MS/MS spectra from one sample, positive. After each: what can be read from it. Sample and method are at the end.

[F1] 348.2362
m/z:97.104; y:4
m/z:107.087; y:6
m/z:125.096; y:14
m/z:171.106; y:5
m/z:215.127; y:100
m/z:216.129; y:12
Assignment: Tentative formulas, best first: C17H34NO6+, score 0.43. Fragments with one fitting formula: 107.087 C8H11+. RT = 4.2 min

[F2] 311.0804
m/z:92.051; y:6; ion:C3H10NS+
m/z:99.055; y:2
m/z:108.046; y:48; ion:C6H6NO+
m/z:109.049; y:2
m/z:126.068; y:3
m/z:127.050; y:3
m/z:141.054; y:8; ion:C7H9O3+
m/z:154.061; y:14; ion:C6H8N3O2+ (piece *Nc1cc(OC)nc(OC)n1)
m/z:155.069; y:9
m/z:156.011; y:40; ion:C6H6NO2S+ (piece *S(=O)(=O)c1ccc(N)cc1)
m/z:156.077; y:100; ion:C6H10N3O2+ (piece *Nc1cc(OC)nc(OC)n1)
m/z:157.016; y:4
m/z:157.048; y:2
m/z:157.081; y:7
m/z:158.005; y:2
m/z:158.072; y:2
m/z:173.058; y:12
m/z:218.021; y:11
m/z:229.070; y:2
m/z:230.080; y:6
m/z:245.101; y:15; ion:C12H13N4O2+ (loss of H2O2S)
m/z:311.079; y:20; ion:precursor
Assignment: [M+H]+ of C12H14N4O4S, probably Sulfadimethoxine, COc1cc(NS(=O)(=O)c2ccc(N)cc2)nc(OC)n1. RT = 4.8 min.
Structure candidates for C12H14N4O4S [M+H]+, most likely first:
- 79% Sulfadimethoxine, COc1cc(NS(=O)(=O)c2ccc(N)cc2)nc(OC)n1
- 9% sulphamoprine, COc1cc(OC)nc(NS(=O)(=O)c2ccc(N)cc2)n1
- 5% Sulfadoxine, COc1ncnc(NS(=O)(=O)c2ccc(N)cc2)c1OC
- 7% none of these

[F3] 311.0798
m/z:92.052; y:8; ion:C3H10NS+
m/z:108.046; y:45
m/z:109.048; y:5
m/z:124.051; y:3
m/z:126.068; y:2
m/z:127.049; y:7; ion:C5H7N2O2+
m/z:141.053; y:8
m/z:154.061; y:12; ion:C6H8N3O2+ (piece *Nc1cc(OC)nc(OC)n1)
m/z:155.069; y:9
m/z:156.011; y:31; ion:C6H6NO2S+ (piece *S(=O)(=O)c1ccc(N)cc1)
m/z:156.076; y:100; ion:C6H10N3O2+ (piece *Nc1cc(OC)nc(OC)n1)
m/z:157.015; y:3
m/z:157.080; y:8
m/z:169.122; y:3
m/z:173.058; y:11
m/z:183.137; y:2
m/z:190.126; y:12
m/z:218.022; y:14
m/z:230.079; y:8
m/z:231.081; y:3
m/z:245.101; y:10; ion:C12H13N4O2+ (loss of H2O2S)
m/z:311.079; y:14; ion:precursor
Assignment: [M+H]+ of C12H14N4O4S, probably Sulfadimethoxine, COc1cc(NS(=O)(=O)c2ccc(N)cc2)nc(OC)n1. RT = 4.9 min.
Structure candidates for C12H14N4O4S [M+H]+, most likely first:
- 77% Sulfadimethoxine, COc1cc(NS(=O)(=O)c2ccc(N)cc2)nc(OC)n1
- 9% sulphamoprine, COc1cc(OC)nc(NS(=O)(=O)c2ccc(N)cc2)n1
- 5% Sulfadoxine, COc1ncnc(NS(=O)(=O)c2ccc(N)cc2)c1OC
- 9% none of these

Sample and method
Study organism: Homo sapiens
MS platform: maXis
Preparation in this study: Dust extracts analysed by reversed-phase LC on a Bruker maXis QTOF, positive mode data-dependent MS/MS, m/z 50-2000, 16 min gradient.
Sample: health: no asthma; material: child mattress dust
Project: Mattress Dust
Tags: asthma
Repository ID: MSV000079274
